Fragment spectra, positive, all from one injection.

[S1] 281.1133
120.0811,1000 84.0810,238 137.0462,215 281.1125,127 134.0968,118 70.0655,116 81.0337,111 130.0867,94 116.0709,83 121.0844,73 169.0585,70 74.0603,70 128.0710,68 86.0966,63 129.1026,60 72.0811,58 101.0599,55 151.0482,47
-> Tentatively H-phe-asp-oh, NC(Cc1ccccc1)C(=O)NC(CC(=O)O)C(=O)O or a related isomer (C13H16N2O5, [M+H]+). Likely class: Carboxylic acids and derivatives. (p = 0.66). It comes off at 0.5 min.
Assigned peaks: 70.0655 C4H8N+; 72.0811 C4H10N+; 74.0603 C3H8NO+; 81.0337 C5H5O+; 84.0810 C5H10N+; 86.0966 C5H12N+; 101.0599 C5H9O2+; 116.0709 C5H10NO2+; 120.0811 C8H10N+; 128.0710 C6H10NO2+; 129.1026 C6H13N2O+; 130.0867 C6H12NO2+; 134.0968 C9H12N+; 281.1125 precursor
Possible structures for C13H16N2O5 [M+H]+ (probability): H-phe-asp-oh, NC(Cc1ccccc1)C(=O)NC(CC(=O)O)C(=O)O (0.66); other (0.34)

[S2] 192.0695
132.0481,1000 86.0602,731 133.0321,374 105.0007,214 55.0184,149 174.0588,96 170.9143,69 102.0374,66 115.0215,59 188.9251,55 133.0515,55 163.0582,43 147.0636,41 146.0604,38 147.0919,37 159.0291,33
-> [M+H]+ of C7H13NO3S, probably 3-(2-acetamidoethylsulfanyl)propanoic acid, CC(=O)NCCSCCC(=O)O. Likely class: Carboxylic acids and derivatives. (p = 0.73). It comes off at 0.8 min.
Assigned peaks: 55.0184 C3H3O+; 86.0602 C4H8NO+ (piece *CCNC(C)=O); 102.0374 C4H8NS+ (C3H6O3 lost); 105.0007 C3H5O2S+ (C4H9NO lost); 115.0215 C5H7OS+ (C2H7NO2 lost); 132.0481 C5H10NOS+ (piece *CSCCNC(C)=O); 133.0321 C5H9O2S+ (piece *CCSCCC(=O)O); 174.0588 C7H12NO2S+ (H2O lost)
Possible structures for C7H13NO3S [M+H]+ (probability): 3-(2-acetamidoethylsulfanyl)propanoic acid, CC(=O)NCCSCCC(=O)O (0.73); other (0.27)

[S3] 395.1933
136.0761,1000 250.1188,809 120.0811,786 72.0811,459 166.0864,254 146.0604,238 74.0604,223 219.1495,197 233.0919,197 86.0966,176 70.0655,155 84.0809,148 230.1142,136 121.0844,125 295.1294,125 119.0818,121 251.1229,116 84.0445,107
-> Tentatively Asn-Tyr-Val, CC(C)C(NC(=O)C(Cc1ccc(O)cc1)NC(=O)C(N)CC(N)=O)C(=O)O or a related isomer (C18H26N4O6, [M+H]+). (p = 0.60). It comes off at 1.6 min.
Assigned peaks: 70.0655 C4H8N+; 72.0811 C4H10N+; 74.0604 C3H8NO+; 84.0445 C4H6NO+; 84.0809 C5H10N+; 86.0966 C5H12N+; 119.0818 C4H11N2O2+; 120.0811 C8H10N+; 136.0761 C8H10NO+; 146.0604 C9H8NO+; 166.0864 C9H12NO2+; 219.1495 C13H19N2O+; 230.1142 C9H16N3O4+; 233.0919 C12H13N2O3+; 250.1188 C12H16N3O3+; 295.1294 C14H19N2O5+
Possible structures for C18H26N4O6 [M+H]+ (probability): Asn-Tyr-Val, CC(C)C(NC(=O)C(Cc1ccc(O)cc1)NC(=O)C(N)CC(N)=O)C(=O)O (0.60); Tyr-Asn-Val, CC(C)C(NC(=O)C(CC(N)=O)NC(=O)C(N)Cc1ccc(O)cc1)C(=O)O (0.04); other (0.36)

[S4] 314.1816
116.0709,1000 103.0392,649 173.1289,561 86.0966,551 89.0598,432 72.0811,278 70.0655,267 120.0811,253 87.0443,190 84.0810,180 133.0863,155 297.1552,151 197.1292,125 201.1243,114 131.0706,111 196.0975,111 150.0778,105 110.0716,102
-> Best ion formula, uncertain: C12H28NO8+. (p = 0.82). It comes off at 2.0 min.
Assigned peaks: 87.0443 C4H7O2+; 89.0598 C4H9O2+; 103.0392 C4H7O3+; 131.0706 C6H11O3+; 133.0863 C6H13O3+; 196.0975 C10H14NO3+; 297.1552 C12H25O8+ (NH3 lost)

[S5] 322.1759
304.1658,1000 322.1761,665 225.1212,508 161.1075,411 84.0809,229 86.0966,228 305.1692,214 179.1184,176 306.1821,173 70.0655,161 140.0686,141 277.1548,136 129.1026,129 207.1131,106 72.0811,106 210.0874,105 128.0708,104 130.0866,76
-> Best ion formula, uncertain: C16H24N3O4+. Another ion of the same compound would help confirm this. (p = 0.59). It comes off at 2.0 min.
Assigned peaks: 70.0655 C4H8N+; 72.0811 C4H10N+; 84.0809 C5H10N+; 86.0966 C5H12N+; 128.0708 C6H10NO2+; 129.1026 C6H13N2O+; 130.0866 C6H12NO2+; 161.1075 C10H13N2+; 179.1184 C10H15N2O+; 207.1131 C11H15N2O2+; 210.0874 C9H12N3O3+; 277.1548 C15H21N2O3+ (CH3NO lost); 304.1658 C16H22N3O3+ (H2O lost); 322.1761 precursor

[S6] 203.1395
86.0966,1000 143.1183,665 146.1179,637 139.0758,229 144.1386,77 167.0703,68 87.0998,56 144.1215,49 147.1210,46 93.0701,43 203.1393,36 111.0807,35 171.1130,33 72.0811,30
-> Tentatively methyl (2S)-2-[(2-aminoacetyl)amino]-4-methylpentanoate, COC(=O)C(CC(C)C)NC(=O)CN or a related isomer (C9H18N2O3, [M+H]+). Likely class: Carboxylic acids and derivatives. (p = 0.63). It comes off at 2.0 min.
Assigned peaks: 86.0966 C5H12N+; 93.0701 C7H9+; 139.0758 C8H11O2+ (CH8N2O lost); 143.1183 C7H15N2O+ (C2H4O2 lost); 144.1386 C8H18NO+ (CHNO2 lost); 146.1179 C7H16NO2+ (C2H3NO lost); 203.1393 precursor
Possible structures for C9H18N2O3 [M+H]+ (probability): methyl (2S)-2-[(2-aminoacetyl)amino]-4-methylpentanoate, COC(=O)C(CC(C)C)NC(=O)CN (0.63); methyl (2S,3S)-2-[(2-aminoacetyl)amino]-3-methylpentanoate, CCC(C)C(NC(=O)CN)C(=O)OC (0.03); other (0.34)

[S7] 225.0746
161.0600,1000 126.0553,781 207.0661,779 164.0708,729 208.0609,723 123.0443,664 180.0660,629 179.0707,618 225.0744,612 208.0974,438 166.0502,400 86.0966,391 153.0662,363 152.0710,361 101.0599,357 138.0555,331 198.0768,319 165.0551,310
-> Low-mass fragments fit 153.0662 C7H9N2O2+, 152.0710 C8H10NO2+, 123.0443 C7H7O2+, 101.0599 C5H9O2+. It comes off at 2.0 min.

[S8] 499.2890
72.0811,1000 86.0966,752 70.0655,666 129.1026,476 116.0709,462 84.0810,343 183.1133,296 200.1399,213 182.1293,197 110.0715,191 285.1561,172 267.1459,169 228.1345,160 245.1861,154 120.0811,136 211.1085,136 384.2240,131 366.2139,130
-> C22H39N6O7+; most likely C22H38N6O7 as [M+H]+. No structure assigned. (p = 0.79). It comes off at 2.3 min.
Assigned peaks: 70.0655 C4H8N+; 72.0811 C4H10N+; 84.0810 C5H10N+; 86.0966 C5H12N+; 110.0715 C5H8N3+; 116.0709 C5H10NO2+; 120.0811 C8H10N+; 129.1026 C6H13N2O+; 182.1293 C9H16N3O+; 183.1133 C9H15N2O2+; 200.1399 C9H18N3O2+; 211.1085 C10H15N2O3+; 228.1345 C10H18N3O3+; 245.1861 C12H25N2O3+; 267.1459 C12H19N4O3+; 285.1561 C12H21N4O4+; 366.2139 C17H28N5O4+; 384.2240 C17H30N5O5+
Possible structures for C22H38N6O7 [M+H]+ (probability): CC(C)C(NC(=O)C(N)CCC(N)=O)C(=O)NCC(=O)NC(C(=O)N1CCCC1C(=O)O)C(C)C (in silico) (0.11); other (0.89)

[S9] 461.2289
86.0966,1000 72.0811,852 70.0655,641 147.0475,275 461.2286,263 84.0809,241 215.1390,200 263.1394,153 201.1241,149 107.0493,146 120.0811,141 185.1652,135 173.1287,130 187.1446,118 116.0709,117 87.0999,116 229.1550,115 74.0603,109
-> Tentative formulas, best first: C24H33N2O7+ 0.44. Low-mass fragments fit 173.1287 C8H17N2O2+, 120.0811 C8H10N+, 116.0709 C5H10NO2+, 107.0493 C7H7O+, 86.0966 C5H12N+, 84.0809 C5H10N+, 74.0603 C3H8NO+, 72.0811 C4H10N+, 70.0655 C4H8N+. Often a marker: 86.0966 (leucine or isoleucine immonium), 84.0809 (lysine or pipecolate immonium), 70.0655 (proline immonium); isomers are possible. It comes off at 2.7 min.

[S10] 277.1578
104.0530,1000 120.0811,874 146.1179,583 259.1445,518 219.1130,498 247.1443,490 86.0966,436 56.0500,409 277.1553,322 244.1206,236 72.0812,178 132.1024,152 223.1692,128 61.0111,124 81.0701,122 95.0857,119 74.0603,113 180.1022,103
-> C12H25N2O3S+; most likely C12H24N2O3S as [M+H]+. No structure assigned. Likely class: Carboxylic acids and derivatives. This scan alone may not settle the call. (p = 0.92). It comes off at 2.8 min.
Assigned peaks: 56.0500 C3H6N+; 61.0111 C2H5S+; 72.0812 C4H10N+; 74.0603 C3H8NO+; 81.0701 C6H9+; 86.0966 C5H12N+; 95.0857 C7H11+; 104.0530 C4H10NS+; 120.0811 C8H10N+; 132.1024 C6H14NO2+; 146.1179 C7H16NO2+; 180.1022 C10H14NO2+ (C2H11NOS lost); 277.1553 precursor

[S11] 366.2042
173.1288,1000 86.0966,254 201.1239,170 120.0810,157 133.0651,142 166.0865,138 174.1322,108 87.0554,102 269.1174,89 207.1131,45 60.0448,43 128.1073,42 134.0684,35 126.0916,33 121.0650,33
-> Tentatively Ser-Leu-Phe, CC(C)CC(NC(=O)C(N)CO)C(=O)NC(Cc1ccccc1)C(=O)O or a related isomer (C18H27N3O5, [M+H]+). Likely class: Polypeptides. (p = 0.53). It comes off at 2.8 min.
Assigned peaks: 60.0448 C2H6NO+; 86.0966 C5H12N+; 87.0554 C3H7N2O+; 120.0810 C8H10N+; 128.1073 C7H14NO+; 133.0651 C9H9O+; 166.0865 C9H12NO2+; 173.1288 C8H17N2O2+; 201.1239 C9H17N2O3+; 207.1131 C11H15N2O2+; 269.1174 C17H17O3+ (CH11N3O2 lost)
Possible structures for C18H27N3O5 [M+H]+ (probability): Ser-Leu-Phe, CC(C)CC(NC(=O)C(N)CO)C(=O)NC(Cc1ccccc1)C(=O)O (0.26); Ser-Ile-Phe, CCC(C)C(NC(=O)C(N)CO)C(=O)NC(Cc1ccccc1)C(=O)O (0.07); other (0.67)

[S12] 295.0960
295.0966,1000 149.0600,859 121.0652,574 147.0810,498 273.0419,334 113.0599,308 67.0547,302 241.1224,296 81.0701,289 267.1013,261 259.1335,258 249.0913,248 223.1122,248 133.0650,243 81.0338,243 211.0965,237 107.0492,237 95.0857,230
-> Best ion formula, uncertain: C18H15O4+. (p = 0.76). It comes off at 3.2 min.
Assigned peaks: 67.0547 C5H7+; 81.0338 C5H5O+; 81.0701 C6H9+; 107.0492 C7H7O+; 113.0599 C6H9O2+; 121.0652 C8H9O+; 133.0650 C9H9O+; 147.0810 C10H11O+; 149.0600 C9H9O2+; 223.1122 C16H15O+ (C2O3 lost); 249.0913 C17H13O2+ (CH2O2 lost); 267.1013 C17H15O3+ (CO lost); 295.0966 precursor

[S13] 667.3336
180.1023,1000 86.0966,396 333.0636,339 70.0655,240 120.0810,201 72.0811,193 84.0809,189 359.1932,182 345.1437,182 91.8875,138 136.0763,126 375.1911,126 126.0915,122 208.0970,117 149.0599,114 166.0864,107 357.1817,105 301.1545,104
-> Low-mass fragments fit 136.0763 C8H10NO+, 126.0915 C7H12NO+, 120.0810 C8H10N+, 86.0966 C5H12N+, 84.0809 C5H10N+, 72.0811 C4H10N+, 70.0655 C4H8N+. Often a marker: 120.0810 (phenylalanine immonium), 86.0966 (leucine or isoleucine immonium), 84.0809 (lysine or pipecolate immonium); isomers are possible. It comes off at 3.4 min.

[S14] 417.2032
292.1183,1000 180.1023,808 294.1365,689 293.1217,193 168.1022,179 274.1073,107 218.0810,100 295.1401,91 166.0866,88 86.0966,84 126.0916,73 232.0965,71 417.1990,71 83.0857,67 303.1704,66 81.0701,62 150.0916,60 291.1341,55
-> Tentative formulas, best first: C22H29N2O6+ 0.20. Low-mass fragments fit 166.0866 C9H12NO2+, 150.0916 C9H12NO+, 126.0916 C7H12NO+, 86.0966 C5H12N+, 83.0857 C6H11+, 81.0701 C6H9+. It comes off at 3.5 min.

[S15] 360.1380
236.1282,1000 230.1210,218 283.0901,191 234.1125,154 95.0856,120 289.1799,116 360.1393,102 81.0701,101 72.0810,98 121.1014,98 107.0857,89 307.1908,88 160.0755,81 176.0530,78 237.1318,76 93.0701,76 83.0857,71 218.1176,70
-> Tentative formulas, best first: C18H22N3O3S+ 0.83. The first would be C18H21N3O3S as [M+H]+. Under C18H22N3O3S+: fragment formulas: 283.0901 C16H15N2OS+, 236.1282 C13H18NO3+, 234.1125 C13H16NO3+, 218.1176 C13H16NO2+, 176.0530 C10H10NS+, 160.0755 C10H10NO+, 121.1014 C9H13+, 107.0857 C8H11+, 95.0856 C7H11+, 93.0701 C7H9+, 83.0857 C6H11+, 81.0701 C6H9+, 72.0810 C4H10N+. It comes off at 3.6 min.

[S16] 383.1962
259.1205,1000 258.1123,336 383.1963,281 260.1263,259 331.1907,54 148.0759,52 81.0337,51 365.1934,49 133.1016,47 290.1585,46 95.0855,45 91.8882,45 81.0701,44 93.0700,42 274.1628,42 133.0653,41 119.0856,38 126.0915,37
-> Best ion formula, uncertain: C22H27N2O4+. (p = 0.72). It comes off at 3.6 min.
Assigned peaks: 81.0337 C5H5O+; 81.0701 C6H9+; 93.0700 C7H9+; 95.0855 C7H11+; 133.0653 C9H9O+; 133.1016 C10H13+; 148.0759 C9H10NO+; 258.1123 C15H16NO3+; 259.1205 C15H17NO3+•; 383.1963 precursor

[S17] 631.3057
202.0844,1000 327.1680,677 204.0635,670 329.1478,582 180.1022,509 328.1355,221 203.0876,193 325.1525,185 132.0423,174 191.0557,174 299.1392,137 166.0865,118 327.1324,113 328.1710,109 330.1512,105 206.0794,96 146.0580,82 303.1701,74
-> Not annotated. It comes off at 3.6 min.

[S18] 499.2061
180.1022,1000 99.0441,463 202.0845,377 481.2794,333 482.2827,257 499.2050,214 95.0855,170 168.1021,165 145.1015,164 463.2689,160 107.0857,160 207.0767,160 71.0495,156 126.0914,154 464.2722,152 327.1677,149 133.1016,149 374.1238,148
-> Low-mass fragments fit 145.1015 C11H13+, 133.1016 C10H13+, 126.0914 C7H12NO+, 107.0857 C8H11+, 99.0441 C5H7O2+, 95.0855 C7H11+, 71.0495 C4H7O+. It comes off at 3.6 min.

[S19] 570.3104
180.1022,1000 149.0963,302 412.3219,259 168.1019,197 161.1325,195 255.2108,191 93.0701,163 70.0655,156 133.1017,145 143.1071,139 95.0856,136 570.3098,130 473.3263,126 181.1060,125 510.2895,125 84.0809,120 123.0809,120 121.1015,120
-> Tentative formulas, best first: C29H48NO8S+ 0.22. Neutral losses: C2H4O2 to 510.2895. Low-mass fragments fit 161.1325 C12H17+, 149.0963 C10H13O+, 143.1071 C8H15O2+, 133.1017 C10H13+, 123.0809 C8H11O+, 121.1015 C9H13+, 95.0856 C7H11+, 93.0701 C7H9+, 84.0809 C5H10N+, 70.0655 C4H8N+. Often a marker: 70.0655 (proline immonium); isomers are possible. It comes off at 3.7 min.

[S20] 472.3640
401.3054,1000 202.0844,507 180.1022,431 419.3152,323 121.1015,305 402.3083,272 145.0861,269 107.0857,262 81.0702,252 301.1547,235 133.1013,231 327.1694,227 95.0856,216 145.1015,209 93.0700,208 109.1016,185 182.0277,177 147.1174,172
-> Best ion formula, uncertain: C26H50NO6+. Likely class: Steroids and steroid derivatives. (p = 0.83). It comes off at 3.8 min.
Assigned peaks: 81.0702 C6H9+; 93.0700 C7H9+; 95.0856 C7H11+; 107.0857 C8H11+; 109.1016 C8H13+; 121.1015 C9H13+; 133.1013 C10H13+; 145.0861 C7H13O3+; 145.1015 C11H13+; 147.1174 C11H15+; 180.1022 C10H14NO2+; 401.3054 C26H41O3+ (H9NO3 lost); 419.3152 C26H43O4+ (2 H2O + NH3 lost)

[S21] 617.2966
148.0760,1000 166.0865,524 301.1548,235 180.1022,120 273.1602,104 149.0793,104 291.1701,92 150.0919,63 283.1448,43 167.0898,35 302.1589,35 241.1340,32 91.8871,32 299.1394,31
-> Best ion formula, uncertain: C34H41N4O7+. Another ion of the same compound would help confirm this. (p = 0.72). It comes off at 4.2 min.
Assigned peaks: 148.0760 C9H10NO+; 150.0919 C9H12NO+; 166.0865 C9H12NO2+; 180.1022 C10H14NO2+; 273.1602 C16H21N2O2+; 283.1448 C17H19N2O2+; 291.1701 C16H23N2O3+; 301.1548 C17H21N2O3+

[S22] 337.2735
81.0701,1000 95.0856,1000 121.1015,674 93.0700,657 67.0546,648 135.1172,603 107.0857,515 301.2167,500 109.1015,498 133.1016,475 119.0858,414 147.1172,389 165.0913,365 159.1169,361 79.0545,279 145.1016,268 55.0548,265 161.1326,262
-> Tentatively the lipid MG 18:2 (C21H38O4, [M+H-H2O]+). (p = 0.54). It comes off at 4.3 min.
Assigned peaks: 55.0548 C4H7+; 67.0546 C5H7+; 79.0545 C6H7+; 81.0701 C6H9+; 93.0700 C7H9+; 95.0856 C7H11+; 107.0857 C8H11+; 109.1015 C8H13+; 119.0858 C9H11+; 121.1015 C9H13+; 133.1016 C10H13+; 135.1172 C10H15+; 145.1016 C11H13+; 147.1172 C11H15+; 159.1169 C12H15+; 161.1326 C12H17+; 165.0913 C10H13O2+

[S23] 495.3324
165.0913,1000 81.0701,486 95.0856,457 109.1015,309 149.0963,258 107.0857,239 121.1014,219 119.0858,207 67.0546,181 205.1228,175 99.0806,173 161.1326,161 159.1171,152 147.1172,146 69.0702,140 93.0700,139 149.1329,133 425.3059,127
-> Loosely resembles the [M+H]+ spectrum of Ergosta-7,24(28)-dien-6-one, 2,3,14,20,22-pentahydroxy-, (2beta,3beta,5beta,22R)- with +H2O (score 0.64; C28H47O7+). Tentative formulas, best first: C28H47O7+ 0.88. Under C28H47O7+: main product ions: 205.1228 C13H17O2+, 165.0913 C10H13O2+, 161.1326 C12H17+, 159.1171 C12H15+, 149.1329 C11H17+, 149.0963 C10H13O+, 147.1172 C11H15+, 121.1014 C9H13+, 119.0858 C9H11+, 109.1015 C8H13+, 107.0857 C8H11+, 99.0806 C6H11O+, 95.0856 C7H11+, 93.0700 C7H9+, 81.0701 C6H9+, 69.0702 C5H9+, 67.0546 C5H7+. It comes off at 4.5 min.

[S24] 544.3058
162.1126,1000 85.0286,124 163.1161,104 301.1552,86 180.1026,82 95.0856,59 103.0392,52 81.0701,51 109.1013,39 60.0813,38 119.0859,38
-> Tentative formulas, best first: C34H42NO5+ 0.56. Under C34H42NO5+: peaks explained: 180.1026 C10H14NO2+, 162.1126 C7H16NO3+, 103.0392 C4H7O3+, 95.0856 C7H11+, 85.0286 C4H5O2+, 81.0701 C6H9+. It comes off at 4.6 min.

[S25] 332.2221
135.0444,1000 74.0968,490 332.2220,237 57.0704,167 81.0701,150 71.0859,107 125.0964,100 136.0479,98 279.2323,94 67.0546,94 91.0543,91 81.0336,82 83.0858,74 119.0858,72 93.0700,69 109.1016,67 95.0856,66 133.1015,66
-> Best ion formula, uncertain: C20H30NO3+. This spectrum alone may not be enough to confirm it. (p = 0.66). It comes off at 5.4 min.
Assigned peaks: 57.0704 C4H9+; 67.0546 C5H7+; 71.0859 C5H11+; 81.0336 C5H5O+; 81.0701 C6H9+; 83.0858 C6H11+; 91.0543 C7H7+; 93.0700 C7H9+; 95.0856 C7H11+; 109.1016 C8H13+; 119.0858 C9H11+; 125.0964 C8H13O+; 133.1015 C10H13+; 135.0444 C8H7O2+; 332.2220 precursor

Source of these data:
Sample origin: Homo sapiens
Mass spectrometer: Q Exactive
Material form: lyophilized
Extract: methanol-water (1:1)
Material: feces
Method: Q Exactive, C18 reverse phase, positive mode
Treatment: omnivore diet
Study: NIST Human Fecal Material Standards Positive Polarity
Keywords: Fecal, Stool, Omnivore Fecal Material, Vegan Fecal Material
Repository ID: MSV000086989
